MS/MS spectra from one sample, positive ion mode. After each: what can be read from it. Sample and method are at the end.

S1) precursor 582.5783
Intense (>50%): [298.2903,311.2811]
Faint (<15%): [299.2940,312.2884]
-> The ion is C37H76NO3+. This scan alone may not settle the call. RT = 3602 s

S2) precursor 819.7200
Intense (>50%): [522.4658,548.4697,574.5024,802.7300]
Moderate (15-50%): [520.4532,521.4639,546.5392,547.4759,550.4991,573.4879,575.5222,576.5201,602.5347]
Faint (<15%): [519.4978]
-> Tentative composition C51H96NO6+. The selected precursor is its M+1 isotope peak. RT = 3892 s

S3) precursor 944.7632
Intense (>50%): [599.5209 [C36H71O6+],623.5379 [C42H71O3+],927.7814]
Moderate (15-50%): [313.2422,671.5151]
Faint (<15%): [269.1764,311.2087,597.4742,601.5488,625.5466,909.8483]
-> Tentative composition C61H102NO6+. RT = 3916 s

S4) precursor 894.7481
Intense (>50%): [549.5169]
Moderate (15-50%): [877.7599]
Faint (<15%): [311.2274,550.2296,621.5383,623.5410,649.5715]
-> Tentative composition C57H100NO6+. RT = 3931 s

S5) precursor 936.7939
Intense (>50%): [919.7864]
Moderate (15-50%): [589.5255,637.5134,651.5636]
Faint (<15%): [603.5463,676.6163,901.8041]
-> Tentative composition C60H106NO6+. Some main peaks are unassigned, so the spectrum may be mixed. RT = 4003 s

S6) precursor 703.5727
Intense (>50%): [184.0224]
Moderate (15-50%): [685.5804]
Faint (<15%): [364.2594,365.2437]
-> Formula candidates: C39H80N2O6P+, score 0.09. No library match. RT = 4029 s

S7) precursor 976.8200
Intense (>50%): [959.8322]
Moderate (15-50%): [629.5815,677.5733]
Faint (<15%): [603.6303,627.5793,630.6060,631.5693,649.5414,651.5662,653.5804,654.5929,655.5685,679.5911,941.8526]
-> Tentative composition C63H108NO6+. The selected precursor is its M+2 isotope peak. RT = 4051 s

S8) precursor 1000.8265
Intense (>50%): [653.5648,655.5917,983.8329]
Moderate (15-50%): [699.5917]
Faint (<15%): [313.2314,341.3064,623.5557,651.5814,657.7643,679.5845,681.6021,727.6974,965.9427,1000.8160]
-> Tentative composition C65H110NO6+. RT = 4052 s

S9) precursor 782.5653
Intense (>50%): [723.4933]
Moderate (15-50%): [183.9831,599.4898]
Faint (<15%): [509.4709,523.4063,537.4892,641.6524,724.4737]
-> Tentative composition C42H82NNaO8P+. RT = 4090 s

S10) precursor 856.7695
Intense (>50%): [509.5047 [C37H65+],839.7713 [C55H101NO4+•]]
Moderate (15-50%): [611.5419]
Faint (<15%): [535.5080,597.5138,599.5244]
-> Tentative composition C55H102NO5+. This ion alone may not settle the call. Estimated probability 0.69. RT = 4101 s

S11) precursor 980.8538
Intense (>50%): [963.8591 [C63H113NO5+•]]
Moderate (15-50%): [605.5748,679.5803,681.5846]
Faint (<15%): [625.5513 [C42H73O3+],631.5831 [C38H79O6+],633.6092,634.5966,635.6247,653.6016 [C41H81O5+],659.6221,707.6802,945.9098]
-> Tentative composition C63H114NO6+. This scan alone may not settle the call. Estimated probability 0.72. RT = 4189 s

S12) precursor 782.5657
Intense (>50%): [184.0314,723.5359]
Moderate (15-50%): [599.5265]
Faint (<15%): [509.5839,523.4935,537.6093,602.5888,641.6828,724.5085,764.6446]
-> Tentative composition C44H81NO8P+. RT = 4199 s

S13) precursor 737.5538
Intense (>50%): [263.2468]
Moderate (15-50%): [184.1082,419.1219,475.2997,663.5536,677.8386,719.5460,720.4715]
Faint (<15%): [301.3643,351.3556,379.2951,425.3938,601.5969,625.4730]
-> Losses from the precursor: H2O to 719.5460, C2H2O3 to 663.5536. No formula scored well. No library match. RT = 4290 s

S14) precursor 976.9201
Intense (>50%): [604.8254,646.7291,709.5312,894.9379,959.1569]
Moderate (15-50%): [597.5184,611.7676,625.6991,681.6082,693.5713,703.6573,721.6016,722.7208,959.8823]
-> Tentative composition C62H122NO6+. RT = 4324 s

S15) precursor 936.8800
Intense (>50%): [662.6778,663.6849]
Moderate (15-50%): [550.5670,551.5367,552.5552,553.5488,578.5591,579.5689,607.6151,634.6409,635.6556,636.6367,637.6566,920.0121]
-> Tentative composition C59H116NO6+. The selected precursor is its M+2 isotope peak. Estimated probability 0.58. RT = 4374 s

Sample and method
Sample origin: Homo sapiens
MS platform: LTQ Orbitrap Velos
Preparation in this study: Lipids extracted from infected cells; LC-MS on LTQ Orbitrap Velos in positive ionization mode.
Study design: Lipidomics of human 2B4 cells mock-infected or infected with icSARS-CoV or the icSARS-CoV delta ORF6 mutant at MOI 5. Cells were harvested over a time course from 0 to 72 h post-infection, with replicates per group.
Sample metadata: material: cells; dose: MOI 5; treatment: icSARS-CoV infection; strain: 2B4; method: lipidomics, positive ionization, LTQ Orbitrap Velos; time: 12 h post-infection
Dataset: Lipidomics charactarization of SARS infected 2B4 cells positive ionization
